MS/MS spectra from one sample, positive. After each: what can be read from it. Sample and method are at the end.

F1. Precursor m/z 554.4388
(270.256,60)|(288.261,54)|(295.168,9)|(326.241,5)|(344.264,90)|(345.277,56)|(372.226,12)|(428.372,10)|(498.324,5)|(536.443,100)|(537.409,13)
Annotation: Best ion formula, uncertain: C32H60NO6+. A better scan would help confirm this. Much of the strong signal is not assigned to this ion. RT = 1544 s

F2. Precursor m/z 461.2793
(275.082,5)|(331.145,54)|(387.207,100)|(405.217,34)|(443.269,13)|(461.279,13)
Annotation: Neutral losses: H2O to 443.269, C4H8 to 405.217. Formula candidates: C27H42O4P+ 0.57. Under C27H42O4P+: fragments: 443.269 C27H40O3P+, 405.217 C23H34O4P+, 387.207 C23H32O3P+, 331.145 C19H24O3P+, 275.082 C15H16O3P+. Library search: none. RT = 1539 s

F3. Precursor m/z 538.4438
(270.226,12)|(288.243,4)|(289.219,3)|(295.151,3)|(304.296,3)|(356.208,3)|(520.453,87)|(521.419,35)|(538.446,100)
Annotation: Best ion formula, uncertain: C32H60NO5+. A better scan would help confirm this. RT = 1541 s

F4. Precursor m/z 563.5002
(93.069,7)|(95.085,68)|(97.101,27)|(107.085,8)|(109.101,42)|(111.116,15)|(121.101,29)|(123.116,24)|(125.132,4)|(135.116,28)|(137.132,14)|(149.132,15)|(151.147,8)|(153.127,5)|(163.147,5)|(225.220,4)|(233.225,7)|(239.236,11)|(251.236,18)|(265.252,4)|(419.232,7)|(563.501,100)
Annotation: Best ion formula, uncertain: C36H67O4+. RT = 1501 s.
Annotated peaks: 563.501 C36H67O4+ precursor | 265.252 C18H33O+ | 251.236 C17H31O+ | 239.236 C16H31O+ | 233.225 C17H29+ | 225.220 C15H29O+ | 163.147 C12H19+ | 153.127 C10H17O+ | 151.147 C11H19+ | 149.132 C11H17+ | 137.132 C10H17+ | 135.116 C10H15+ | 125.132 C9H17+ | 123.116 C9H15+ | 121.101 C9H13+ | 111.116 C8H15+ | 109.101 C8H13+ | 107.085 C8H11+ | 97.101 C7H13+ | 95.085 C7H11+ | 93.069 C7H9+

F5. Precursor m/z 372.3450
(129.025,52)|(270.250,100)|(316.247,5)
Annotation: Best ion formula, uncertain: C22H46NO3+. A better scan would help confirm this. Much of the strong signal is not assigned to this ion. RT = 1552 s

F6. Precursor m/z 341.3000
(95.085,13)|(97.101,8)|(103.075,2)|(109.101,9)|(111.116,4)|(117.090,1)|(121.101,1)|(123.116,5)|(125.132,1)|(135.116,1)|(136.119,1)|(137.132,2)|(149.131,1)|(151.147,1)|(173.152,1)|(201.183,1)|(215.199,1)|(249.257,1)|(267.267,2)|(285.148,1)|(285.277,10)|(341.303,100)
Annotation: By mass alone: 137.132 C10H17+, 135.116 C10H15+, 125.132 C9H17+, 123.116 C9H15+, 121.101 C9H13+, 117.090 C6H13O2+, 111.116 C8H15+, 109.101 C8H13+, 103.075 C5H11O2+, 97.101 C7H13+, 95.085 C7H11+. No confident formula. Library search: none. RT = 1523 s

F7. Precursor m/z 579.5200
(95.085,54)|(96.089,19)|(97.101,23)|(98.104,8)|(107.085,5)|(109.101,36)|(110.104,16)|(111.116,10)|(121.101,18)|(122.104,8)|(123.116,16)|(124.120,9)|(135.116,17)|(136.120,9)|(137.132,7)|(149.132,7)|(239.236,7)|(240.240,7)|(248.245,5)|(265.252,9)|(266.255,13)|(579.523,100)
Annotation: By mass alone: 149.132 C11H17+, 137.132 C10H17+, 135.116 C10H15+, 123.116 C9H15+, 121.101 C9H13+, 111.116 C8H15+, 109.101 C8H13+, 107.085 C8H11+, 97.101 C7H13+, 95.085 C7H11+. No confident formula. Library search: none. RT = 1551 s

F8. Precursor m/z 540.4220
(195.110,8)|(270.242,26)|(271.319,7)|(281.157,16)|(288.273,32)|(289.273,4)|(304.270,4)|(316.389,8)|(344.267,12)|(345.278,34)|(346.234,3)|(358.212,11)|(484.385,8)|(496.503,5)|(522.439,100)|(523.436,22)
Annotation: Best ion formula, uncertain: C31H58NO6+. Much of the strong signal is not assigned to this ion. RT = 1493 s

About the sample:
Source: Homo sapiens
Mass spectrometer: LTQ Orbitrap Velos
Preparation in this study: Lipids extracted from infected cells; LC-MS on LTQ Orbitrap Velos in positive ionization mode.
Material: cells
Treatment: icSARS-CoV infection
Method: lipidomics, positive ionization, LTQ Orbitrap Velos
Dose: MOI 5
Time: 36 h post-infection
Strain: 2B4
Data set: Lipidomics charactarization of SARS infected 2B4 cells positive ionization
Keywords: proteomics
MassIVE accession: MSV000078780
